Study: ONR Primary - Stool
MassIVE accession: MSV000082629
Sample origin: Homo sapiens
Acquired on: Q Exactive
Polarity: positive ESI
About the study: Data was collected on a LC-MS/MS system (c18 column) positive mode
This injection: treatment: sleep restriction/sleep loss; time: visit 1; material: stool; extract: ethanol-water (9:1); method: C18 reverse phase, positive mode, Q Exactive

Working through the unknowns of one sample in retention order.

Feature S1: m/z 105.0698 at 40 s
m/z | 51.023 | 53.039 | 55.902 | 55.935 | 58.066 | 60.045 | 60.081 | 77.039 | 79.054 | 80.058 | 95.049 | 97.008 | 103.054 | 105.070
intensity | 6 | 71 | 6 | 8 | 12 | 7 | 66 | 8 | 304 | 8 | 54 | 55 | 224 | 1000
Ion formula C8H9+; adduct and structure open.

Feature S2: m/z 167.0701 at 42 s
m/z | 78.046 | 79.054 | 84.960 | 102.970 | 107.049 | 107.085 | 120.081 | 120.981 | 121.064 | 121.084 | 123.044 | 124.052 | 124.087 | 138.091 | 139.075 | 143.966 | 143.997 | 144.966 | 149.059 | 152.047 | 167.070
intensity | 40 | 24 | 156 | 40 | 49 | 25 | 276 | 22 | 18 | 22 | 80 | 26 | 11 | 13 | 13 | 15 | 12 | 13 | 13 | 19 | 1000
Neutral losses: C2H4O2 to 107.049. By mass alone: 107.085 C8H11+, 107.049 C7H7O+, 79.054 C6H7+.

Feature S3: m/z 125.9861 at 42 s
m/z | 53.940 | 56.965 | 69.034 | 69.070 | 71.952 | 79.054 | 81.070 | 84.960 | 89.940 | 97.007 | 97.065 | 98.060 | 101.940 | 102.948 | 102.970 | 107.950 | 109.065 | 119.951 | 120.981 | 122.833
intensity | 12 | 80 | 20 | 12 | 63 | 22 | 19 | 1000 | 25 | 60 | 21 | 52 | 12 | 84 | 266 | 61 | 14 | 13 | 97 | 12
Reads as calcium adduct ion (CaC3H4NO2+).

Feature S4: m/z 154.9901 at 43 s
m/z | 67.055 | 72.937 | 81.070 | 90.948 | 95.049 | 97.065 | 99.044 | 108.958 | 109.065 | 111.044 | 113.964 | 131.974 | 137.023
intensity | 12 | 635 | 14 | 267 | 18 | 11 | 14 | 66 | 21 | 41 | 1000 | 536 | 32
Likely inorganic or metal-containing ion.

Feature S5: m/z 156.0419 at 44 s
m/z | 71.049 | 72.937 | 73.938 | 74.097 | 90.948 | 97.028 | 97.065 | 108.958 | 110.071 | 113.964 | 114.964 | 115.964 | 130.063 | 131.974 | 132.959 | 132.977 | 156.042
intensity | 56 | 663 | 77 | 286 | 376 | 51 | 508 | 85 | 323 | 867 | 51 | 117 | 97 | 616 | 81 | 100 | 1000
Tentative composition C8H7NNaO+. This ion alone may not settle the call. Some main peaks are unassigned, so the spectrum may be mixed.

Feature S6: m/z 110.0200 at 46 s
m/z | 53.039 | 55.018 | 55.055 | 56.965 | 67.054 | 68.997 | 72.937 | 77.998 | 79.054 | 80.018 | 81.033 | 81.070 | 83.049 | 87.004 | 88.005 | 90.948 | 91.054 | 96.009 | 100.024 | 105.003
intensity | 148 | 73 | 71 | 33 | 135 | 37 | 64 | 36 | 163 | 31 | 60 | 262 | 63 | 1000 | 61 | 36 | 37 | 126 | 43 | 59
Reads as magnesium adduct ion (MgC2H4N3O+). This scan alone may not settle the call.

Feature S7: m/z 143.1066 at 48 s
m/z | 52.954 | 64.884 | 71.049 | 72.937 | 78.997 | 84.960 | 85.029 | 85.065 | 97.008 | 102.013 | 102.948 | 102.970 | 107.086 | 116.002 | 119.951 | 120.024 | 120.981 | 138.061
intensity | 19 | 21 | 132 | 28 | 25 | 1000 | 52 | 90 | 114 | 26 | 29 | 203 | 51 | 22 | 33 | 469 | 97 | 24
Ion formula C8H15O2+; adduct and structure open. Some main peaks are unassigned, so the spectrum may be mixed.

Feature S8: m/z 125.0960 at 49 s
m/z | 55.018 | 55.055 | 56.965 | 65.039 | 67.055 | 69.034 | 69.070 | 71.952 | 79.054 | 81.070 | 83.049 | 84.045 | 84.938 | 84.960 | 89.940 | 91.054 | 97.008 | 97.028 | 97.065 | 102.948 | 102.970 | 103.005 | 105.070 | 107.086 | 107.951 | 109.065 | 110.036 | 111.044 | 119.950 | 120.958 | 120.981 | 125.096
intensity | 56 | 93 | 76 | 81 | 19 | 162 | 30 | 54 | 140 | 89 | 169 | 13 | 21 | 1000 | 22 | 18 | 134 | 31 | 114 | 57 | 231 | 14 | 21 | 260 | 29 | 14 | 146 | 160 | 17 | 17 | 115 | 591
Ion C8H13O+, likely [M+H]+ of C8H12O; structure open. Some main peaks are unassigned, so the spectrum may be mixed.

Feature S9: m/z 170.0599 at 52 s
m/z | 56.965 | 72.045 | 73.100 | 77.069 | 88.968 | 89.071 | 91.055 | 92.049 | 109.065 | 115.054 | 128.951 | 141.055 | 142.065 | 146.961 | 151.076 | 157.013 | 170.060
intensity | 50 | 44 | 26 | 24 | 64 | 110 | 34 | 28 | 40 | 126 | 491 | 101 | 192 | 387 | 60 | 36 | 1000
Ion formula C11H8NO+; adduct and structure open. This scan alone may not settle the call.

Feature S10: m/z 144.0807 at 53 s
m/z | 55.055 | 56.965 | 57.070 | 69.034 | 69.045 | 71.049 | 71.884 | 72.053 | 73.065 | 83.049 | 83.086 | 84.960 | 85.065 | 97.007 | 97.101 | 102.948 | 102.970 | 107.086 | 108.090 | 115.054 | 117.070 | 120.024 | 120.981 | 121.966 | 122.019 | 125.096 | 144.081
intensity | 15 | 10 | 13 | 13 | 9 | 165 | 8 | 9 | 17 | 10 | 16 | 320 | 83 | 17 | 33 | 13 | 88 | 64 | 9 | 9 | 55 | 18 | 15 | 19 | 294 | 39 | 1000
Tentative composition C10H10N+. Possibly formed in the source.

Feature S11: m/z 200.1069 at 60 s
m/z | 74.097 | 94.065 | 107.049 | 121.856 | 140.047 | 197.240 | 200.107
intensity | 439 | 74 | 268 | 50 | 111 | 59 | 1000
Tentative composition C13H14NO+.

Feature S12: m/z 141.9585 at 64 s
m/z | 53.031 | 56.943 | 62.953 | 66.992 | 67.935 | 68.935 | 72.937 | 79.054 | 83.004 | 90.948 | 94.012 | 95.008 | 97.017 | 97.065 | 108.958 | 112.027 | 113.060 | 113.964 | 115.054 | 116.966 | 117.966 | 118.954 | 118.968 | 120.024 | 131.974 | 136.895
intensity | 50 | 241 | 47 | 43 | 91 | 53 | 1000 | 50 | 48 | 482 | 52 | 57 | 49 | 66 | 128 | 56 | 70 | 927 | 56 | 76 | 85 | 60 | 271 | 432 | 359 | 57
Likely inorganic or metal-containing ion.

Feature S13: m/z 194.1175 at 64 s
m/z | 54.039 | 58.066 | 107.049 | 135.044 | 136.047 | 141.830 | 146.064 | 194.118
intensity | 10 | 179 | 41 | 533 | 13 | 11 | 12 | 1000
assignment | - | C3H8N+ loss of C8H8O2 | C7H7O+ loss of C4H9NO | C8H7O2+ loss of C3H9N | - | - | - | precursor
Ion C11H16NO2+, likely [M]+ of C11H16NO2; structure open.
Ranked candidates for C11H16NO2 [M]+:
- (4-carboxyphenyl)methyl-trimethylazanium, C[N+](C)(C)Cc1ccc(C(=O)O)cc1 (0.54)
- (3-carboxyphenyl)methyl-trimethylazanium, C[N+](C)(C)Cc1cccc(C(=O)O)c1 (0.06)
- something else (0.40)

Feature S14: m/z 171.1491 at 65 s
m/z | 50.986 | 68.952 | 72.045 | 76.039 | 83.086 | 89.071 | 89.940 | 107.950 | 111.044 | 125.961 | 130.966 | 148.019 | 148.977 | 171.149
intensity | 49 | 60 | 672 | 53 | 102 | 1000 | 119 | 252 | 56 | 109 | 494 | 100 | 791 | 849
assignment | - | - | C3H6NO+ loss of C6H13N | - | C6H11+ loss of C3H8N2O | C3H9N2O+ loss of C6H10 | - | - | - | - | - | - | - | precursor
Tentatively 3-Cyclohexyl-1,1-dimethylurea, CN(C)C(=O)NC1CCCCC1 (C9H18N2O, [M+H]+).
Ranked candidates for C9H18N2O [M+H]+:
- 3-Cyclohexyl-1,1-dimethylurea, CN(C)C(=O)NC1CCCCC1 (0.60)
- something else (0.40)

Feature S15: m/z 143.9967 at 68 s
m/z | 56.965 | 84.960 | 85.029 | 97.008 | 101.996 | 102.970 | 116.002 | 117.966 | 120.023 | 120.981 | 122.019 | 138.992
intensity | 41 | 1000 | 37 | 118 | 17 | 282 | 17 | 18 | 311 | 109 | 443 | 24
Likely inorganic or metal-containing ion. This scan alone may not settle the call.
